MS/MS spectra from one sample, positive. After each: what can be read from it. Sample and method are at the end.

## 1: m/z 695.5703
147.1170 = 5% C11H15+
161.1324 = 5% C12H17+
175.1478 = 3% C13H19+
243.2110 = 4% C18H27+
259.2427 = 3% C19H31+
327.2298 = 6%
369.3525 = 49% C27H45+
370.3560 = 64%
580.5400 = 8%
695.5750 = 100% C47H76NaO2+ (precursor)
Identity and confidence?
Tentatively the lipid CE 20:4 (C47H76O2, [M+Na]+). Eluted at 10.7 min.

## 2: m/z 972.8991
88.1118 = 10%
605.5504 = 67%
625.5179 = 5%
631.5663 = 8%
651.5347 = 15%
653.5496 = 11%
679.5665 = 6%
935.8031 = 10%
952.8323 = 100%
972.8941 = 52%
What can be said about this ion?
Ion formula probably C62H118NO6+. A better scan would help confirm this. Much of the strong signal is not assigned to this ion. Eluted at 10.8 min.

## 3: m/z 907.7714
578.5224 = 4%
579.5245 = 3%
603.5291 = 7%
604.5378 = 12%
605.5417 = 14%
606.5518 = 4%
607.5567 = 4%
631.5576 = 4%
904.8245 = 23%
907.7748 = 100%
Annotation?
Composition C57H104NaO6+; not identified further. Another ion of the same compound would help confirm this. Eluted at 10.7 min.

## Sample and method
Sample origin: Mus musculus
Sample metadata: time: 10 months; treatment: maternal Western diet plus BPA; material: plasma
Project: Metabolomics Workbench ST000670 - GNPS - Exposure to high fat diets and bisphenol
